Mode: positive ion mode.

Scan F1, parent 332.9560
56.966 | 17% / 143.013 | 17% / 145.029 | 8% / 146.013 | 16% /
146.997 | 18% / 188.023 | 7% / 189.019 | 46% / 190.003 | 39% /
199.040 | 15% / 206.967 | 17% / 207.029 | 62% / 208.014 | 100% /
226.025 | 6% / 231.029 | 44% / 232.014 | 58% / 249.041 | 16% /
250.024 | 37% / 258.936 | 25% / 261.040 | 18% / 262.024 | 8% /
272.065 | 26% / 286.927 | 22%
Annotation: Reads as metal adduct ion. RT = 0.6 min

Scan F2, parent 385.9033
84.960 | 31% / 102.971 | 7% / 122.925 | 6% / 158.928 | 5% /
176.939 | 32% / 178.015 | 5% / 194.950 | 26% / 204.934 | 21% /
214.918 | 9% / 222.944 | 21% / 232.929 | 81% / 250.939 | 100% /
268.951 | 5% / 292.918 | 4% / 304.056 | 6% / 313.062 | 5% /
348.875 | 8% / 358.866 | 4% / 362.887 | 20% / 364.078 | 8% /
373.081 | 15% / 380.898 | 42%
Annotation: Reads as inorganic or metal-containing ion. RT = 0.6 min

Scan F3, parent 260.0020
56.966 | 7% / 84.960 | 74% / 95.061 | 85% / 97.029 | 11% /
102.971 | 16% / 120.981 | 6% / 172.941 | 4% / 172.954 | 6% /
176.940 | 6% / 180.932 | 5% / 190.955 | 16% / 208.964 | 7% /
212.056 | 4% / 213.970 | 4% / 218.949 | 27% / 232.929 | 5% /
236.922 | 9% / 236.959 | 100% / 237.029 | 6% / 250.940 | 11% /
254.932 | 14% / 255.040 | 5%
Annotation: Reads as inorganic or metal-containing ion. RT = 0.6 min

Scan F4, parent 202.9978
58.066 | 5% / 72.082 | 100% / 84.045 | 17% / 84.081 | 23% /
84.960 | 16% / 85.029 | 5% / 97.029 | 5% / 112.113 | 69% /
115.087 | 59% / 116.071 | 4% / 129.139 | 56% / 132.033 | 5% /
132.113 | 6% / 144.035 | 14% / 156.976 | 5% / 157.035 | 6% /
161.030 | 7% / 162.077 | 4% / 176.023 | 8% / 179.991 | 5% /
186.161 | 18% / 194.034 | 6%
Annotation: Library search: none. Formula: undetermined. RT = 0.6 min

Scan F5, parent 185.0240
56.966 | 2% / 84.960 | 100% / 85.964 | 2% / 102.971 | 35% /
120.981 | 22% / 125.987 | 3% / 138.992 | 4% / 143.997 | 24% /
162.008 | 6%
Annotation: Probably not a sample metabolite as such: calcium adduct ion, CaC5H9N2O3+. RT = 0.6 min

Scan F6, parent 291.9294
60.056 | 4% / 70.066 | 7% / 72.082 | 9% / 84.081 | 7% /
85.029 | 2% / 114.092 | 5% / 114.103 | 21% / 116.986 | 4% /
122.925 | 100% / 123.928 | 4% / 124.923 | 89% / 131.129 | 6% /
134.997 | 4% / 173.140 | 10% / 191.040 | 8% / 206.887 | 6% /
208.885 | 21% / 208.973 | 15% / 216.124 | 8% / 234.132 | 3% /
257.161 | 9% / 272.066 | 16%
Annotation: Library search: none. Formula: undetermined. Low-mass fragments fit 84.081 C5H10N+, 72.082 C4H10N+, 70.066 C4H8N+. RT = 0.6 min

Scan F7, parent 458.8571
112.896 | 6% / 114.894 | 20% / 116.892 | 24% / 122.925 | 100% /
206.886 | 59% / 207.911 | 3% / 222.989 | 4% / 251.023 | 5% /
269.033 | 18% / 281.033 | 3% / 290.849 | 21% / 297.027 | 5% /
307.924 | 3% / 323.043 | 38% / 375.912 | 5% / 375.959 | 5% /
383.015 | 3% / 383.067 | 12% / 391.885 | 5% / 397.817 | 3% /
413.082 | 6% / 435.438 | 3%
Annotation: Reads as inorganic or metal-containing ion. This scan alone may not settle the call. RT = 0.6 min

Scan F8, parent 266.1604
60.082 | 3% C3H10N+ / 69.034 | 3% C4H5O+ / 73.029 | 2% C3H5O2+ / 85.029 | 4% C4H5O2+ /
86.061 | 6% C4H8NO+ / 87.045 | 14% C4H7O2+ / 97.029 | 4% C5H5O2+ / 98.061 | 12% C5H8NO+ /
99.045 | 3% C5H7O2+ / 104.071 | 3% C4H10NO2+ / 104.108 | 46% C5H14NO+ / 105.111 | 2% /
109.029 | 2% C6H5O2+ / 116.071 | 6% C5H10NO2+ / 127.040 | 3% C6H7O3+ / 128.071 | 3% C6H10NO2+ /
182.082 | 3% C9H12NO3+ loss of C2H12O3 / 194.082 | 2% / 230.103 | 6% / 248.114 | 36% /
249.117 | 6% / 266.161 | 100% precursor
Annotation: [M]+ of C11H24NO6; a weak lead is C[N+](C)(C)CCOC1OC(CO)C(O)C(O)C1O or something close to it. Class: Organooxygen compounds. RT = 0.7 min.
Ranked candidates for C11H24NO6 [M]+: C[N+](C)(C)CCOC1OC(CO)C(O)C(O)C1O (0.64); C[N+](C)(C)CCOCC1OC(O)C(O)C(O)C1O (0.04); not listed (0.32)

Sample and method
Organism or sample type: Cyrtopodium glutiniferum
MS platform: Q Exactive Plus
Preparation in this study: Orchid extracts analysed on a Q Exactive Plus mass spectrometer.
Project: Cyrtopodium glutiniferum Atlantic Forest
